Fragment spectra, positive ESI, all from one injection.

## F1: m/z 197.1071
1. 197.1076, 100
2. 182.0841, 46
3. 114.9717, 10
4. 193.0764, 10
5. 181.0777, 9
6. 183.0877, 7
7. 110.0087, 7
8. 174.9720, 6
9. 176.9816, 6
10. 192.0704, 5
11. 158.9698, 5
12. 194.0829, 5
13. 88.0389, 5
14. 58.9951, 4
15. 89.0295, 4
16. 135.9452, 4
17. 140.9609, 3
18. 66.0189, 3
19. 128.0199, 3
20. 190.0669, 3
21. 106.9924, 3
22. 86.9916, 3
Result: Ion C13H13N2+, likely [M+H]+ of C13H12N2; structure open. Eluted at 503 s.

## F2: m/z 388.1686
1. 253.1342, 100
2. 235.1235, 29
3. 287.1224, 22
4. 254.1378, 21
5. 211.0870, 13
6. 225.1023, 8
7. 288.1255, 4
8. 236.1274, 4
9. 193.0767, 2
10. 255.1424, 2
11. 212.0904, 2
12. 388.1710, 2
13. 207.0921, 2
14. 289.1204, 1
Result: Tentative formulas, best first: C20H26N3O3S+ (score 0.86, explains 81%). If right, neutral C20H25N3O3S, [M+H]+. Assuming C20H26N3O3S+: main product ions: 287.1224 C16H19N2OS+, 253.1342 C16H17N2O+, 235.1235 C16H15N2+, 225.1023 C14H13N2O+, 211.0870 C13H11N2O+. Eluted at 510 s.

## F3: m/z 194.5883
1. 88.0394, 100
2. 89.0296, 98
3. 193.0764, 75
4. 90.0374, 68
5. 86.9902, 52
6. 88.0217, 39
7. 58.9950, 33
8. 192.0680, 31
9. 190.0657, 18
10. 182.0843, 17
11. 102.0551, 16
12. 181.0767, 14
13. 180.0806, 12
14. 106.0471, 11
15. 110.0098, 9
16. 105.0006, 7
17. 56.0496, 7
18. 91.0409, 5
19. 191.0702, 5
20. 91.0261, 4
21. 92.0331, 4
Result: Unknown. Eluted at 511 s.

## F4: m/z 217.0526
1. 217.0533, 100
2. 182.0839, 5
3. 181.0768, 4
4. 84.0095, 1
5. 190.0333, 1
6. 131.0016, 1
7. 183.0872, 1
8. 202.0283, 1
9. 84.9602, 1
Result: Ion C12H10ClN2+, likely [M+H]+ of C12H9ClN2; structure open. A better scan would help confirm this. Eluted at 520 s.
Fragment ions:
  217.0533: precursor
  182.0839: C12H10N2+•
  181.0768: C12H9N2+ (HCl lost)
Chance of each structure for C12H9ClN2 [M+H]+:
  6-chloro-1-methyl-9H-pyrido[3,4-b]indole, Cc1nccc2c1[nH]c1ccc(Cl)cc12: 14%
  ClCc1nccc2c1[nH]c1ccccc12 (in silico): 9%
  7-chloro-1-methyl-9H-pyrido[3,4-b]indole, Cc1nccc2c1[nH]c1cc(Cl)ccc12: 7%
  3-chloro-1-methyl-9H-pyrido[3,4-b]indole, Cc1nc(Cl)cc2c1[nH]c1ccccc12: 3%
  not listed: 67%

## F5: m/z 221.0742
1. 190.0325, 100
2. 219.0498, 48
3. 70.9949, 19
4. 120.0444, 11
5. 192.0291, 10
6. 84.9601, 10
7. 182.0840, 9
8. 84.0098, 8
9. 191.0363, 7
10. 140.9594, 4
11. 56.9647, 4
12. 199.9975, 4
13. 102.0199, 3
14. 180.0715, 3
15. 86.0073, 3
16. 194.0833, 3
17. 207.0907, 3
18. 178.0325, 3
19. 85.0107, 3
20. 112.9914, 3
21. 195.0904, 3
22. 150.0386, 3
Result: Tentative composition C11H13N2OS+. Eluted at 525 s.
Fragment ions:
  190.0325: C10H8NOS+ (CH5N lost)
  120.0444: C7H6NO+
  70.9949: C3H3S+

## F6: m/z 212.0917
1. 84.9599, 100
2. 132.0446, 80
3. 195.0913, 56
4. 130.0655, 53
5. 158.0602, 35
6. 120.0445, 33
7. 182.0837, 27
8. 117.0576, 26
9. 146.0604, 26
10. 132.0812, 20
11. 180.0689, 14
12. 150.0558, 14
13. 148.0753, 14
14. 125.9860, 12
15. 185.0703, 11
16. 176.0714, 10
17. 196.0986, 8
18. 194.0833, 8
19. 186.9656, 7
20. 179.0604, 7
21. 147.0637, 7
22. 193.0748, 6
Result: Ion C10H14NO4+, likely [M+H]+ of C10H13NO4; structure open. Eluted at 527 s.
Fragment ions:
  176.0714: C10H10NO2+ (2 H2O lost)
  158.0602: C10H8NO+ (3 H2O lost)
  150.0558: C8H8NO2+ (C2H6O2 lost)
  148.0753: C9H10NO+ (CH2O2 + H2O lost)
  146.0604: C9H8NO+ (CH6O3 lost)
  132.0812: C9H10N+ (CH4O4 lost)
  132.0446: C8H6NO+ (C2H8O3 lost)
  130.0655: C9H8N+ (CH6O4 lost)
  120.0445: C7H6NO+ (C3H8O3 lost)
  117.0576: C8H7N+•

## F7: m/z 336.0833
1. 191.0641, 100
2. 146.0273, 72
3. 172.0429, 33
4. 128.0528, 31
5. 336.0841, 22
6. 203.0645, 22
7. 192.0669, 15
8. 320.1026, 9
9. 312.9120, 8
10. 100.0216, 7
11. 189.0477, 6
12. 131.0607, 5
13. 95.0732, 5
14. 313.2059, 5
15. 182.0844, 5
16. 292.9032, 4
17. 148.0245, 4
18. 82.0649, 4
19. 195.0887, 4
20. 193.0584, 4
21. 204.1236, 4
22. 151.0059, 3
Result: Tentative formulas, best first: C15H18N3O2S2+ (score 0.52, explains 72%). If right, neutral C15H17N3O2S2, [M+H]+. Assuming C15H18N3O2S2+: fragment formulas: 203.0645 C11H11N2S+, 191.0641 C10H11N2S+, 189.0477 C10H9N2S+, 172.0429 C7H10NO2S+, 148.0245 C5H10NS2+, 146.0273 C5H8NO2S+, 131.0607 C8H7N2+, 128.0528 C6H10NS+, 100.0216 C4H6NS+, 82.0649 C5H8N+. Eluted at 532 s.

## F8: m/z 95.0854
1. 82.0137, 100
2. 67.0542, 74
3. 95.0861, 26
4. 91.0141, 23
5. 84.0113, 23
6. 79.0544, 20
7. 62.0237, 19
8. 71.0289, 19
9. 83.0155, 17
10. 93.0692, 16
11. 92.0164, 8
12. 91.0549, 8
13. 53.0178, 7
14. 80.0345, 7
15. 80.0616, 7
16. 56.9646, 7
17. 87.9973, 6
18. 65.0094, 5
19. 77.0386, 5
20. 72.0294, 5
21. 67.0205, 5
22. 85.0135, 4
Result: Composition C7H11+; not identified further. A better scan would help confirm this. Some main peaks are unassigned, so the spectrum may be mixed. Eluted at 545 s.

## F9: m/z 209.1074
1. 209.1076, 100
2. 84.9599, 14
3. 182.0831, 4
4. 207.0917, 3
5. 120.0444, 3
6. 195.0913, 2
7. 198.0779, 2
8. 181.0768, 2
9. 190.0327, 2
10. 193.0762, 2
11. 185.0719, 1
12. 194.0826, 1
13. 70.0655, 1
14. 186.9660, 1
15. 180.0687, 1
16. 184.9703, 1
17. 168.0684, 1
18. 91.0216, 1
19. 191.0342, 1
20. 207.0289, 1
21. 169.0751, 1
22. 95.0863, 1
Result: Composition C14H13N2+; not identified further. This ion alone may not settle the call. Eluted at 549 s.

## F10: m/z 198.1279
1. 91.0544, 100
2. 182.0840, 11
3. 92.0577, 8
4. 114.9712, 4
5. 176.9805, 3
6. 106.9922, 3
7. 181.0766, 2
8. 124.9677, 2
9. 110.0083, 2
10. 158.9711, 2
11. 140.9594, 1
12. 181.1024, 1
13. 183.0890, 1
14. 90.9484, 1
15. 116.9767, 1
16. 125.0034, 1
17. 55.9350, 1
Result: Tentative composition C14H16N+. This spectrum alone may not be enough to confirm it. Eluted at 551 s.
Fragment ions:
  91.0544: C7H7+

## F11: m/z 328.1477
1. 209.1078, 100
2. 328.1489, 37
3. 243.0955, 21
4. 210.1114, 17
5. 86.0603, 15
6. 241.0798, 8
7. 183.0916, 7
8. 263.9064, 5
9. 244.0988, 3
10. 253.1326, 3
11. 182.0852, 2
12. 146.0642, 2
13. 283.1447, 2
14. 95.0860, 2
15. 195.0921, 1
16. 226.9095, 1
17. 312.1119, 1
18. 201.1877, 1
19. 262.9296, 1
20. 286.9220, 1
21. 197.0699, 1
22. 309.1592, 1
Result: Low-mass fragments fit 86.0603 C4H8NO+. Tentative formulas, best first: C18H22N3OS+ (score 0.32, explains 59%). Eluted at 557 s.

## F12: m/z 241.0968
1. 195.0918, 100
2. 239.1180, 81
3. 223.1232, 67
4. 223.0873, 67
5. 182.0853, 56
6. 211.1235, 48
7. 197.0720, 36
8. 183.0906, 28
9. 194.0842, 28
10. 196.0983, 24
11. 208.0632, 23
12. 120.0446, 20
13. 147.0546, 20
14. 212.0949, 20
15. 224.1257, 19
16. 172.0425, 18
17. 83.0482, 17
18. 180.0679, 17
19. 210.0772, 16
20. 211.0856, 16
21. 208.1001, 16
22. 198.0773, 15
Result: Ion C14H13N2O2+, likely [M+H]+ of C14H12N2O2; structure open. Eluted at 560 s.

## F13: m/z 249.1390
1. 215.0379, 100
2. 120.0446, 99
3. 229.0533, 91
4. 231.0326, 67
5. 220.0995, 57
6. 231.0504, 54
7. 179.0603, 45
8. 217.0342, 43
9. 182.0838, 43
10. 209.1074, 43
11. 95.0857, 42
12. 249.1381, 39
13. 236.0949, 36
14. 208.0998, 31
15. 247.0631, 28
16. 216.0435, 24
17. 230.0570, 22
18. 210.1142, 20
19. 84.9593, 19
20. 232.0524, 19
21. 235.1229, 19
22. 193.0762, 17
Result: Tentative composition C17H17N2+. This ion alone may not settle the call. Some main peaks are unassigned, so the spectrum may be mixed. Eluted at 562 s.

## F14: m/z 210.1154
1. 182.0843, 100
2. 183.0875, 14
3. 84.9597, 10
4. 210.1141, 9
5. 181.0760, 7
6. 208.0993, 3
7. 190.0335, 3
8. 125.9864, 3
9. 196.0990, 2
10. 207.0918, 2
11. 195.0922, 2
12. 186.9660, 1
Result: Probably not a sample metabolite as such: calcium adduct ion, CaC8H18N4+. Eluted at 563 s.

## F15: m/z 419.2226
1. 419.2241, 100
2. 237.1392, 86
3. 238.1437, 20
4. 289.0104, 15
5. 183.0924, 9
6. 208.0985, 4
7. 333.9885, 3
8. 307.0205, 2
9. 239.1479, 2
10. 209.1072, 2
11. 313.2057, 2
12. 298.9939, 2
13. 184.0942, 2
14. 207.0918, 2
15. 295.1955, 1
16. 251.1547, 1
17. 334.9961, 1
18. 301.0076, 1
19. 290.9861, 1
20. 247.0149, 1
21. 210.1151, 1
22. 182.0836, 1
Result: Tentative composition C28H27N4+. Eluted at 563 s.
Fragment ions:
  419.2241: precursor
  237.1392: C16H17N2+
  183.0924: C12H11N2+
Chance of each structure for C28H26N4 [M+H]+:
  Cc1nccc2c3ccccc3n(CCCCn3c4ccccc4c4ccnc(C)c43)c12: 46%
  not listed: 54%

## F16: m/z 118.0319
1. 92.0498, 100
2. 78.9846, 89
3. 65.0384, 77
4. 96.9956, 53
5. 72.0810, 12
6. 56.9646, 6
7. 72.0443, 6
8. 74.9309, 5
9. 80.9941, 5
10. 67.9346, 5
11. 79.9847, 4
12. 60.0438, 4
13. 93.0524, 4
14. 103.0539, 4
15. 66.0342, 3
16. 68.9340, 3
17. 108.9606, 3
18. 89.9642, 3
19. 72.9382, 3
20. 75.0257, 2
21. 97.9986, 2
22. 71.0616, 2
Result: Tentative composition C4H8NOS+. This spectrum alone may not be enough to confirm it. Some main peaks are unassigned, so the spectrum may be mixed. Eluted at 566 s.

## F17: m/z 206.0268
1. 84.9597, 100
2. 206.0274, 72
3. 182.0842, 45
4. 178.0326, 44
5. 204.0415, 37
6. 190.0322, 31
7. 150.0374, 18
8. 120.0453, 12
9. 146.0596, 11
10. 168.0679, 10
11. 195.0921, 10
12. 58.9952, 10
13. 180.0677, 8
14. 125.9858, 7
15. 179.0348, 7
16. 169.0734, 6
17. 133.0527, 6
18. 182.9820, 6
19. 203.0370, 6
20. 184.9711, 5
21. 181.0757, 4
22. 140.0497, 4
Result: Tentative composition C10H8NO2S+. A better scan would help confirm this. Eluted at 577 s.

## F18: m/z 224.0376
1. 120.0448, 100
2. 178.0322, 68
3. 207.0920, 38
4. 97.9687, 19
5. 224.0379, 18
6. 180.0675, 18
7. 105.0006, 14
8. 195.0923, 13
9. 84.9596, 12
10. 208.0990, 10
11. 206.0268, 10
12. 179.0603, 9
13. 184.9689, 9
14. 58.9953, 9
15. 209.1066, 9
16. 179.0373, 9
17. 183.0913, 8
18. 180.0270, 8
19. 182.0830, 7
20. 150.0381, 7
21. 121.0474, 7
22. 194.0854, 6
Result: Tentatively Dihydroaeruginoic acid, O=C(O)C1CSC(c2ccccc2O)=N1 (C10H9NO3S, [M+H]+). Eluted at 579 s.
Fragment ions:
  224.0379: precursor
  206.0268: C10H8NO2S+ (H2O lost)
  178.0322: C9H8NOS+ (CH2O2 lost)
  150.0381: C8H8NS+ (C2H2O3 lost)
  120.0448: C7H6NO+
  105.0006: C3H5O2S+
  97.9687: C3NOS+
  58.9953: C2H3S+
Chance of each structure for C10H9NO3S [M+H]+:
  Dihydroaeruginoic acid, O=C(O)C1CSC(c2ccccc2O)=N1: 54%
  not listed: 46%

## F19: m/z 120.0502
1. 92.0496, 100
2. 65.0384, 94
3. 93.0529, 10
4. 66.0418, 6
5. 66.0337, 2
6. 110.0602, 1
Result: No annotation. Eluted at 584 s.

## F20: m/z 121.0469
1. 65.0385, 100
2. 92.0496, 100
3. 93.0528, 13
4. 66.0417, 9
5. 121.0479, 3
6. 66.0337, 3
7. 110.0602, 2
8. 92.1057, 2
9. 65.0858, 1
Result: Tentatively 2-Aminobenzoic acid, Nc1ccccc1C(=O)O (C7H7NO2, [M+H-H2O]+). What was isolated is the M+1 isotope of that ion. Eluted at 589 s.

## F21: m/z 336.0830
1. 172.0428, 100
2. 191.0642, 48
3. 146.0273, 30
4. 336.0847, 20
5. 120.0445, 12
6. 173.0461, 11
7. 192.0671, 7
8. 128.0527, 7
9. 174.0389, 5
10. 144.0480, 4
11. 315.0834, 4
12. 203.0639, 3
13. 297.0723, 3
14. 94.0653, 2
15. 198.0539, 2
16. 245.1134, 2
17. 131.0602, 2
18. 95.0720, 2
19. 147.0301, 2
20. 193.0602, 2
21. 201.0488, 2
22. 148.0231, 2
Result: Tentative composition C15H18N3O2S2+. Eluted at 591 s.
Fragment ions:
  336.0847: precursor
  191.0642: C10H11N2S+
  172.0428: C7H10NO2S+
  146.0273: C5H8NO2S+
  128.0527: C6H10NS+
  120.0445: C7H6NO+

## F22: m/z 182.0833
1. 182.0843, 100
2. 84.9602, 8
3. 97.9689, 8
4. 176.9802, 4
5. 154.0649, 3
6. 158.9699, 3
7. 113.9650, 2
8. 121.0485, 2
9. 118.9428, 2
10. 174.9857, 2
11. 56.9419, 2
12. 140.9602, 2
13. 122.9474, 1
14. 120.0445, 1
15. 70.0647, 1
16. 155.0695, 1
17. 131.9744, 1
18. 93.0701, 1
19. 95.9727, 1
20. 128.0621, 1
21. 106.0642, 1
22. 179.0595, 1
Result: Low-mass fragments fit 93.0701 C7H9+. Eluted at 600 s.

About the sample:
Species: Pseudomonas protegens
Mass spectrometer: maXis
Study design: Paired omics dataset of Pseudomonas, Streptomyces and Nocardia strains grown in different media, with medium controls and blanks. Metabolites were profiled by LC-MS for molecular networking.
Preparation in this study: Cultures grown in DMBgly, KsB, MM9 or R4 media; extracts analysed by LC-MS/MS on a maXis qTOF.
Run details: medium: DMBgly; strain: Pf5
Data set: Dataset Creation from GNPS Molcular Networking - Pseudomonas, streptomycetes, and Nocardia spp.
